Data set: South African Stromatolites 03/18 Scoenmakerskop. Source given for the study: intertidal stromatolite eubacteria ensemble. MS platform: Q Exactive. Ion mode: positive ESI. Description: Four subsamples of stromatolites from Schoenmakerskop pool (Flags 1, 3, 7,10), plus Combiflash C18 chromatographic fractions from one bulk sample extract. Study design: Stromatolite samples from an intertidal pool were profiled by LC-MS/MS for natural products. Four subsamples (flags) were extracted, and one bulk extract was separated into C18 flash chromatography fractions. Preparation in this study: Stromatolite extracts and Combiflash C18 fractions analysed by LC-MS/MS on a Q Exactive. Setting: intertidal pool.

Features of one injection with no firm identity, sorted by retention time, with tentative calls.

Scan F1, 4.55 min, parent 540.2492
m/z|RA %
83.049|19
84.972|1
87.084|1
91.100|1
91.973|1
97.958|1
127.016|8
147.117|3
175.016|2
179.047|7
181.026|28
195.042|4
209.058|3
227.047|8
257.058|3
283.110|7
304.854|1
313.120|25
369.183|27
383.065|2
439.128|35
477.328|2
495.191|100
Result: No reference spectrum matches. Ranked ion formulas (unconfirmed): C23H44NO9P2+ (score 0.24, explains 94%). Precursor loses C2H7N to 495.191. Fragments with one fitting formula: 83.049 C5H7O+.

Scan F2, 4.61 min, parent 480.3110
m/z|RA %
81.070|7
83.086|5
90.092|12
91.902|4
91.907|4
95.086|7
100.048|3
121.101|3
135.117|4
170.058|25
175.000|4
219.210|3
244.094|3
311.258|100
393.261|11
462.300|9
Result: C23H47NO7P+; most likely C23H46NO7P as [M+H]+. No structure assigned. Class: Glycerophospholipids. (p = 0.87).
Chance of each structure for C23H46NO7P [M+H]+: CCCCCCC=CCCCCCCCC(=O)OCC(O)COP(=O)(O)OCCN(C)C (in silico) 0.13 | none of these 0.87
Assigned peaks: m/z 81.070 C6H9+ | m/z 83.086 C6H11+ | m/z 90.092 C4H12NO+ | m/z 95.086 C7H11+ | m/z 170.058 C4H13NO4P+ | m/z 311.258 C19H35O3+ | m/z 462.300 C23H45NO6P+

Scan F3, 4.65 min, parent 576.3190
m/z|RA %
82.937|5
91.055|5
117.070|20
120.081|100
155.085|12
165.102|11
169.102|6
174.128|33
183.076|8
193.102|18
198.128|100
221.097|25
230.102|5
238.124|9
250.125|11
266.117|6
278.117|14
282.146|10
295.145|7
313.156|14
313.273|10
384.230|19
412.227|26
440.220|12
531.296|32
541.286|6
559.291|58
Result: Ion formula probably C32H42N5O5+. (p = 0.80).
Assigned peaks: m/z 91.055 C7H7+ | m/z 117.070 C9H9+ | m/z 120.081 C8H10N+ | m/z 155.085 C12H11+ | m/z 165.102 C9H13N2O+ | m/z 169.102 C13H13+ | m/z 174.128 C12H16N+ | m/z 183.076 C8H11N2O3+ | m/z 193.102 C15H13+ | m/z 198.128 C14H16N+ | m/z 221.097 C16H13O+ | m/z 230.102 C10H16NO5+ | m/z 266.117 C17H16NO2+ | m/z 278.117 C18H16NO2+ | m/z 282.146 C13H20N3O4+ | m/z 295.145 C18H19N2O2+ | m/z 313.156 C18H21N2O3+ | m/z 412.227 C28H30NO2+ | m/z 440.220 C24H30N3O5+ | m/z 531.296 C31H39N4O4+ | m/z 559.291 C32H39N4O5+

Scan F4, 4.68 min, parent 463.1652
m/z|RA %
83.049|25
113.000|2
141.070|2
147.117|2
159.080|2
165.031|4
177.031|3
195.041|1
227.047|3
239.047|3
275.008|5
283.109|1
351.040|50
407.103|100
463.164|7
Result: C20H33O8P2+; most likely C20H32O8P2 as [M+H]+. No structure assigned. (p = 0.74).
Chance of each structure for C20H32O8P2 [M+H]+: COP1(=O)OCC2(CO1)COP(=O)(Oc1ccc(C(C)(C)C)cc1C(C)(C)C)OC2 (in silico) 0.16 | none of these 0.84
Assigned peaks: m/z 83.049 C5H7O+ | m/z 165.031 C5H10O4P+ | m/z 275.008 C6H13O8P2+ | m/z 351.040 C12H17O8P2+ | m/z 407.103 C16H25O8P2+ | m/z 463.164 C20H33O8P2+ (precursor)

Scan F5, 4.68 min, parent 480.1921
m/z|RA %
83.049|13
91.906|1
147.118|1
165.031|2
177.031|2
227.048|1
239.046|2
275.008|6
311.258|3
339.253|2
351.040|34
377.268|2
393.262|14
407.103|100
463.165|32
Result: Ion formula probably C20H36NO8P2+. (p = 0.64).
Chance of each structure for C20H32O8P2 [M+NH4]+: COP1(=O)OCC2(CO1)COP(=O)(Oc1ccc(C(C)(C)C)cc1C(C)(C)C)OC2 (in silico) 0.12 | none of these 0.88
Assigned peaks: m/z 83.049 C5H7O+ | m/z 275.008 C6H13O8P2+ | m/z 351.040 C12H17O8P2+ | m/z 407.103 C16H25O8P2+ | m/z 463.165 C20H33O8P2+

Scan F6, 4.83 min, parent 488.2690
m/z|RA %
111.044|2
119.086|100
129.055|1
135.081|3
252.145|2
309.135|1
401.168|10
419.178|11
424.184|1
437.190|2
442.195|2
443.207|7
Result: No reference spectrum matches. Ranked ion formulas (unconfirmed): C20H42NO12+ (score 0.11, explains 53%). Fragments with one fitting formula: 119.086 C9H11+.

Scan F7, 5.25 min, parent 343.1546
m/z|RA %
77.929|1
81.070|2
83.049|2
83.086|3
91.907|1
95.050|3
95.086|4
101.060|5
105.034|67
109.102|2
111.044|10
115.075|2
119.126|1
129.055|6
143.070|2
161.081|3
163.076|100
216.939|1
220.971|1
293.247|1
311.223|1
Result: Tentatively Di(propylene glycol) dibenzoate, CC(COCC(C)OC(=O)c1ccccc1)OC(=O)c1ccccc1 (C20H22O5, [M+H]+). Class: Benzene and substituted derivatives. (p = 0.51).
Chance of each structure for C20H22O5 [M+H]+: Di(propylene glycol) dibenzoate, CC(COCC(C)OC(=O)c1ccccc1)OC(=O)c1ccccc1 0.51 | 2-(2-benzoyloxypropoxy)propyl benzoate, CC(COC(=O)c1ccccc1)OCC(C)OC(=O)c1ccccc1 0.22 | 3-(3-benzoyloxypropoxy)propyl benzoate, O=C(OCCCOCCCOC(=O)c1ccccc1)c1ccccc1 0.12 | 2-(1-benzoyloxypropan-2-yloxy)propyl benzoate, CC(COC(=O)c1ccccc1)OC(C)COC(=O)c1ccccc1 0.06 | none of these 0.09
Assigned peaks: m/z 101.060 C5H9O2+ | m/z 105.034 C7H5O+ | m/z 111.044 C6H7O2+ | m/z 129.055 C6H9O3+ | m/z 163.076 C10H11O2+

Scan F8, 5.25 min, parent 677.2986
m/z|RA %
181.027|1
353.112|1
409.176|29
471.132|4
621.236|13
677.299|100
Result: Ion formula probably C33H52NaO9P2+. Another ion of the same compound would help confirm this. (p = 0.73).
Assigned peaks: m/z 471.132 C19H30NaO8P2+ | m/z 621.236 C29H44NaO9P2+ | m/z 677.299 C33H52NaO9P2+ (precursor)

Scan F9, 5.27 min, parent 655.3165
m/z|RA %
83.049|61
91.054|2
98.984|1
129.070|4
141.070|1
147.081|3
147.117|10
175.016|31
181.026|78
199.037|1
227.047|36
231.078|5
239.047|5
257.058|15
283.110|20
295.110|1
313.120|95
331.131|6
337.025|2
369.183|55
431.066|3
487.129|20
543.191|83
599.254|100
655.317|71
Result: Ion formula probably C33H53O9P2+. (p = 0.66).
Chance of each structure for C33H52O9P2 [M+H]+: CC(C)(C)c1ccc(OP(=O)(O)OCC2(CO)COP(=O)(Oc3ccc(C(C)(C)C)cc3C(C)(C)C)OC2)c(C(C)(C)C)c1 (in silico) 0.13 | none of these 0.87
Assigned peaks: m/z 83.049 C5H7O+ | m/z 147.117 C11H15+ | m/z 175.016 C6H8O4P+ | m/z 181.026 C5H10O5P+ | m/z 227.047 C10H12O4P+ | m/z 231.078 C10H16O4P+ | m/z 239.047 C11H12O4P+ | m/z 257.058 C11H14O5P+ | m/z 283.110 C14H20O4P+ | m/z 313.120 C15H22O5P+ | m/z 331.131 C15H24O6P+ | m/z 369.183 C19H30O5P+ | m/z 487.129 C21H29O9P2+ | m/z 543.191 C25H37O9P2+ | m/z 599.254 C29H45O9P2+ | m/z 655.317 C33H53O9P2+ (precursor)

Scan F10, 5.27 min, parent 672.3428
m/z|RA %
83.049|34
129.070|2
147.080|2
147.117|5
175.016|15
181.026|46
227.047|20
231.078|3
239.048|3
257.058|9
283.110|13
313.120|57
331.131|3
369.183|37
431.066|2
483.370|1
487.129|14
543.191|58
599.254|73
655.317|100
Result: C33H56NO9P2+; most likely C33H52O9P2 as [M+NH4]+. No structure assigned. (p = 0.74).
Chance of each structure for C33H52O9P2 [M+NH4]+: CC(C)(C)c1ccc(OP(=O)(O)OCC2(CO)COP(=O)(Oc3ccc(C(C)(C)C)cc3C(C)(C)C)OC2)c(C(C)(C)C)c1 (in silico) 0.13 | none of these 0.87
Assigned peaks: m/z 83.049 C5H7O+ | m/z 147.117 C11H15+ | m/z 175.016 C6H8O4P+ | m/z 181.026 C5H10O5P+ | m/z 227.047 C10H12O4P+ | m/z 257.058 C11H14O5P+ | m/z 283.110 C14H20O4P+ | m/z 313.120 C15H22O5P+ | m/z 369.183 C19H30O5P+ | m/z 487.129 C21H29O9P2+ | m/z 543.191 C25H37O9P2+ | m/z 599.254 C29H45O9P2+ | m/z 655.317 C33H53O9P2+

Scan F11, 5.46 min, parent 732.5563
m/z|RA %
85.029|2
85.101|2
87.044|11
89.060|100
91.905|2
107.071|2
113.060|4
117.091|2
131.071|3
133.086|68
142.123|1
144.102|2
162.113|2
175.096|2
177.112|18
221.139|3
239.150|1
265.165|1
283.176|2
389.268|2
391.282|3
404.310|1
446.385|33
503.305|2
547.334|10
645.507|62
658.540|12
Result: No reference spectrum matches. No confident formula. Fragments with one fitting formula: 133.086 C6H13O3+, 89.060 C4H9O2+, 87.044 C4H7O2+.

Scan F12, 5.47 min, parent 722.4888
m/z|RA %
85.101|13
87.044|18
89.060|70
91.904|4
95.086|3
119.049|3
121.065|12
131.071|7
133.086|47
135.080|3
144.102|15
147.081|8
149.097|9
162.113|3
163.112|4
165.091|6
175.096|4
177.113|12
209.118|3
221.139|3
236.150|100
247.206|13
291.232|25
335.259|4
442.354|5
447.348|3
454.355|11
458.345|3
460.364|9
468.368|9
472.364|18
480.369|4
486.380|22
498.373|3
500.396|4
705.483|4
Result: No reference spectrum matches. No confident formula. Fragments with one fitting formula: 149.097 C10H13O+, 144.102 C7H14NO2+, 133.086 C6H13O3+, 131.071 C6H11O3+, 121.065 C8H9O+, 89.060 C4H9O2+, 87.044 C4H7O2+, 85.101 C6H13+.

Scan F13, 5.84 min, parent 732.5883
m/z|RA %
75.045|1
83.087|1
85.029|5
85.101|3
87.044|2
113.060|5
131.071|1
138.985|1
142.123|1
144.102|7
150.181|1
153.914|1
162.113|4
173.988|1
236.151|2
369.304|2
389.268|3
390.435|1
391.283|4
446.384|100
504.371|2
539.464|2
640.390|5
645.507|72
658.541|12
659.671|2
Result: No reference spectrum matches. No confident formula. Fragments with one fitting formula: 144.102 C7H14NO2+, 113.060 C6H9O2+.

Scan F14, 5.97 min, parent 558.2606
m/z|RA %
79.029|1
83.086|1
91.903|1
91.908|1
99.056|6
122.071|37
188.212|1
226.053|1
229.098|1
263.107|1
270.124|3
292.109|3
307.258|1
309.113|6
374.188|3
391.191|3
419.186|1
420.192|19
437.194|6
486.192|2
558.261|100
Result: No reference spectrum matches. Ranked ion formulas (unconfirmed): C32H36N3O6+ (score 0.18, explains 91%). Fragments with one fitting formula: 122.071 C6H8N3+, 99.056 C4H7N2O+.

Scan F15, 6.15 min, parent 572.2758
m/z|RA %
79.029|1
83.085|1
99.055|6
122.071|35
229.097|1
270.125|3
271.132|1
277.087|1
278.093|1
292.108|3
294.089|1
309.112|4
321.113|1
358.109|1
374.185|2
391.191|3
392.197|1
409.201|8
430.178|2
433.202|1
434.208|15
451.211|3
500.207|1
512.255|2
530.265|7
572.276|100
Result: Ion formula probably C33H38N3O6+. (p = 0.81).
Assigned peaks: m/z 99.055 C4H7N2O+ | m/z 122.071 C6H8N3+ | m/z 270.125 C15H16N3O2+ | m/z 292.108 C17H14N3O2+ | m/z 309.112 C19H17O4+ | m/z 391.191 C25H27O4+ | m/z 409.201 C25H29O5+ | m/z 430.178 C25H24N3O4+ | m/z 433.202 C27H29O5+ | m/z 434.208 C25H28N3O4+ | m/z 451.211 C27H31O6+ | m/z 512.255 C31H34N3O4+ | m/z 530.265 C31H36N3O5+ | m/z 572.276 C33H38N3O6+ (precursor)

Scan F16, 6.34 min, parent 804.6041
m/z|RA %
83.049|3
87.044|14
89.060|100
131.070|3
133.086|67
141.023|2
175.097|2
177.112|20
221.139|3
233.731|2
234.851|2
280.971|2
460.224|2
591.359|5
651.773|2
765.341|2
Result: Ion formula probably C40H86NO14+. Class: Organooxygen compounds. (p = 0.50).
Chance of each structure for C40H82O14 [M+NH4]+: CCCCCCCCCCCCCCOCCOCCOCCOCCOCCOCCOCCOCCOCCOCCOCCOCCOCCO 0.42 | none of these 0.58
Assigned peaks: m/z 87.044 C4H7O2+ | m/z 89.060 C4H9O2+ | m/z 133.086 C6H13O3+ | m/z 177.112 C8H17O4+ | m/z 591.359 C26H55O14+
